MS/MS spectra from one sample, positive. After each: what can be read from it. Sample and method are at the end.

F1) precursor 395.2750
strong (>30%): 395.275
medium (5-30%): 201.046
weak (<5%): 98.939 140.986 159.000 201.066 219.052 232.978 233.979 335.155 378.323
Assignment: Ion formula probably C21H40NaO5+. Another ion of the same compound would help confirm this. Retention 3.3 min.

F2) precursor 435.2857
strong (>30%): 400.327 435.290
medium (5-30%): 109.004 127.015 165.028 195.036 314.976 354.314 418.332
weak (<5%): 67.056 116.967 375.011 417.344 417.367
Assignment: Ion formula probably C22H44O6P+. Another ion of the same compound would help confirm this. Retention 3.3 min.

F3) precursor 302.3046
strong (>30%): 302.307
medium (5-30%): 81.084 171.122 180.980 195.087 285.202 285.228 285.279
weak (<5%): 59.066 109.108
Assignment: Ion formula C18H40NO2+; adduct and structure open. Retention 3.3 min.

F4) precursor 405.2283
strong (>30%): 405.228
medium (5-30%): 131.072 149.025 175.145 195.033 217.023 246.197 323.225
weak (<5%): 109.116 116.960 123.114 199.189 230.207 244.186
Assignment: Unassigned. Retention 3.3 min.

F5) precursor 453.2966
strong (>30%): 259.063 327.291 [C20H39O3+]
medium (5-30%): 217.019 240.153 411.171 435.283 436.364
weak (<5%): 59.063 89.060 210.191 283.239 333.083 368.279 369.122
Assignment: Ion C22H46O7P+, likely [M+H]+ of C22H45O7P; structure open. A better scan would help confirm this. (p = 0.77). Retention 3.3 min.
Ranked candidates for C22H45O7P [M+H]+: CCCCCCCCCCCCCCCCC(=O)OCC(O)COP(=O)(OC)OC (in silico), p=11% | none of these, p=89%

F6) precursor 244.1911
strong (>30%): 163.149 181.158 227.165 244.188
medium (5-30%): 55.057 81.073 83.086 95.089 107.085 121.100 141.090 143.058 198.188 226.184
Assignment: Precursor loses NH3 to 227.165, CH2O2 to 198.188. Fragments with one fitting formula: 83.086 C6H11+. Retention 3.4 min.

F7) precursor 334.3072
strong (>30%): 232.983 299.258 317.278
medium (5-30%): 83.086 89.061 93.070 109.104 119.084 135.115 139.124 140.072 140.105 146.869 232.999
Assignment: Ion formula probably C22H40NO+. A better scan would help confirm this. Retention 3.4 min.

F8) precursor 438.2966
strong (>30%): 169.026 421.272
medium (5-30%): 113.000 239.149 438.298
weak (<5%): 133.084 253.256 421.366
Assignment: Precursor loses NH3 to 421.272. Ranked ion formulas (unconfirmed): C21H45NO6P+, score 0.80. Assuming C21H45NO6P+: peaks explained: 421.272 C21H42O6P+, 169.026 C4H10O5P+, 113.000 CH6O4P+. Retention 3.4 min.

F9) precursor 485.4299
strong (>30%): 100.113 [C6H14N+] 485.433 [precursor]
medium (5-30%): 83.085 [C6H11+]
weak (<5%): 55.056 195.028 228.196 298.304 323.217 324.234 342.236 384.257
Assignment: Ion formula probably C28H57N2O4+. (p = 0.59). Retention 3.4 min.

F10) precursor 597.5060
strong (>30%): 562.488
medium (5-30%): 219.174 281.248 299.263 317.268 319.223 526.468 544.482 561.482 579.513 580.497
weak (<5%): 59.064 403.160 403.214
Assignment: Ion formula probably C36H69O6+. Another ion of the same compound would help confirm this. Retention 3.4 min.

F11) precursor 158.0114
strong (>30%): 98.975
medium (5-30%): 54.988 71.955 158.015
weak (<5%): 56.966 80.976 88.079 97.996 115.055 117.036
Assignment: Likely inorganic or metal-containing ion. (p = 0.80). Retention 3.4 min.

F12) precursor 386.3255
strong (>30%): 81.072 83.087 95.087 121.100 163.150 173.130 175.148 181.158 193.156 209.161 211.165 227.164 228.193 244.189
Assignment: Fragments with one fitting formula: 83.087 C6H11+. Retention 3.4 min.

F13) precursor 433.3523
strong (>30%): 341.306 [C21H41O3+] 415.340 [C24H47O5+]
medium (5-30%): 100.112 195.041 237.088 416.238
weak (<5%): 119.083 149.079 239.002 239.086 267.262 314.982 398.284 415.213
Assignment: Ion formula probably C24H49O6+. Another ion of the same compound would help confirm this. (p = 0.79). Retention 3.5 min.

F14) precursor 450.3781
strong (>30%): 341.304 [C21H41O3+] 415.342 [C24H47O5+]
medium (5-30%): 267.268 433.352 [C24H49O6+] 450.380 [precursor]
weak (<5%): 57.035 57.073 71.087 75.045 85.103 95.087 131.071 285.278
Assignment: [M+NH4]+ of C24H48O6; a weak lead is 3-(2,3-Dihydroxypropoxy)-2-hydroxypropyl stearate, CCCCCCCCCCCCCCCCCC(=O)OCC(O)COCC(O)CO or something close to it. Class: Glycerolipids. (p = 0.65). Retention 3.5 min.
Ranked candidates for C24H48O6 [M+NH4]+: 3-(2,3-Dihydroxypropoxy)-2-hydroxypropyl stearate, CCCCCCCCCCCCCCCCCC(=O)OCC(O)COCC(O)CO, p=65% | CC(C)CCCCCCCCCCCCCCC(=O)OCC(O)COCC(O)CO, p=9% | CCCCCCCCCCCCCCCCCC(=O)OC(CO)COCC(O)CO, p=4% | [2-(2,3-dihydroxypropoxy)-3-hydroxypropyl] octadecanoate, CCCCCCCCCCCCCCCCCC(=O)OCC(CO)OCC(O)CO, p=4% | none of these, p=18%

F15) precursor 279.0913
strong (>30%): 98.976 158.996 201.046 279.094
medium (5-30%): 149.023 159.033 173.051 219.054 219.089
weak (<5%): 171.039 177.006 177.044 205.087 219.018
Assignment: Likely metal adduct ion. (p = 0.56). Retention 3.5 min.

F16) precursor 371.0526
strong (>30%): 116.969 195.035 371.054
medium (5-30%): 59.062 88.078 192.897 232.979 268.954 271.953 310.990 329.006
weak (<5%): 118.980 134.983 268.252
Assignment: Likely metal adduct ion. (p = 0.78). Retention 3.5 min.

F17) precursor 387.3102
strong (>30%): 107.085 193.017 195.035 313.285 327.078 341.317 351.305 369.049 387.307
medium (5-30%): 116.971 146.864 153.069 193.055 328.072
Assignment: Ion formula probably C22H43O5+. A better scan would help confirm this. Retention 3.5 min.

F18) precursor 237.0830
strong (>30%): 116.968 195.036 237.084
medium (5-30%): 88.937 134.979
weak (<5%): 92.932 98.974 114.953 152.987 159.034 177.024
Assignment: Probably not a sample metabolite as such: calcium adduct ion, CaC8H21O3S+. (p = 0.93). Retention 3.6 min.

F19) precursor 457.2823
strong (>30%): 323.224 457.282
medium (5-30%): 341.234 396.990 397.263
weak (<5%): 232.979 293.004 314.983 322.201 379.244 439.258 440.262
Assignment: Precursor loses C2H4O2 to 397.263. Ranked ion formulas (unconfirmed): C30H37N2O2+, score 0.12. Retention 3.6 min.

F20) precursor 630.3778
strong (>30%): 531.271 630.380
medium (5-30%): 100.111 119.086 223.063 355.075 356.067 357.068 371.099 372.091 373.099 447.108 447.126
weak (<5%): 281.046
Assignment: Fragments with one fitting formula: 119.086 C9H11+, 100.111 C6H14N+. Retention 3.6 min.

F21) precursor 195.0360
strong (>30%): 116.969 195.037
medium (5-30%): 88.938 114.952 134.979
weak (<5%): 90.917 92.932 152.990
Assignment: Likely inorganic or metal-containing ion. (p = 0.80). Retention 3.6 min.

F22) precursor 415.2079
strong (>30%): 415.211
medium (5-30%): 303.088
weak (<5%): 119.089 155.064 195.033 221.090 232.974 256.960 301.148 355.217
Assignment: Ion formula probably C22H32NaO6+. A better scan would help confirm this. Retention 3.6 min.

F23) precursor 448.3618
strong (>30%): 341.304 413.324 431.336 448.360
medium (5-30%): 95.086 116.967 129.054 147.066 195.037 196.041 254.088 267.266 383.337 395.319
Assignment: Precursor loses NH3 to 431.336. Fragments with one fitting formula: 95.086 C7H11+. Retention 3.6 min.

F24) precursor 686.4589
strong (>30%): 445.184 [C24H29O8+] 686.461 [precursor]
medium (5-30%): 279.123 [C15H19O5+] 335.184 [C19H27O5+] 501.250 [C28H37O8+] 557.307
weak (<5%): 149.059 163.113 195.033 205.121 219.178 391.244 415.175 613.387
Assignment: Ion C40H64NO8+, likely [M+NH4]+ of C40H60O8; structure open. (p = 0.77). Retention 3.7 min.
Ranked candidates for C40H60O8 [M+NH4]+: CC(C)(C)c1cc(CCC(=O)OCC2(COC(=O)CCc3cc(C(C)(C)C)c(O)c(C(C)(C)C)c3)COCOC2)cc(C(C)(C)C)c1O (in silico), p=17% | none of these, p=83%

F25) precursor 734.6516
strong (>30%): 341.305 [C21H41O3+] 359.316 [C21H43O4+] 376.342 [C21H46NO4+]
medium (5-30%): 267.268 [C18H35O+]
weak (<5%): 285.279 734.646 [precursor]
Assignment: A weak lead: MG 18:0, C21H42O4, [2M+NH4]+. Another ion of the same compound would help confirm this. (p = 0.54). Retention 3.7 min.

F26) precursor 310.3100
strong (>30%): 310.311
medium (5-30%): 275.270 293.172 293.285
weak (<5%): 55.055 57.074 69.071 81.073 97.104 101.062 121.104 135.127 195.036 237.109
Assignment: Likely the lipid FA 20:1 amide (C20H39NO, [M+H]+). Retention 3.7 min.

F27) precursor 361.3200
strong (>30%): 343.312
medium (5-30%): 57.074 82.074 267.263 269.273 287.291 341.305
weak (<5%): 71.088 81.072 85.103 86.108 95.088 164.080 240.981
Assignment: Precursor loses H2O to 343.312. Ranked ion formulas (unconfirmed): C23H41N2O+, score 0.91. The first would be C23H40N2O as [M+H]+. Retention 3.7 min.

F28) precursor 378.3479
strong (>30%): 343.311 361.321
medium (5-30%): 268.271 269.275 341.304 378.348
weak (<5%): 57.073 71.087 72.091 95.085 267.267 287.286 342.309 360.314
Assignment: Ion formula probably C21H46NO4+. The selected precursor is its M+2 isotope peak. Retention 3.7 min.

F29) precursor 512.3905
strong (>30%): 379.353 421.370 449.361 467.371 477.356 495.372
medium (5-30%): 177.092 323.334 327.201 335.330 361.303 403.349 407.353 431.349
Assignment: Precursor loses H2O + NH3 to 477.356, CH3NO to 467.371. Retention 3.9 min.

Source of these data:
Source: Homo sapiens
Sample: clinical group: healthy control; method: positive mode QTOF; material: fasted plasma
Dataset: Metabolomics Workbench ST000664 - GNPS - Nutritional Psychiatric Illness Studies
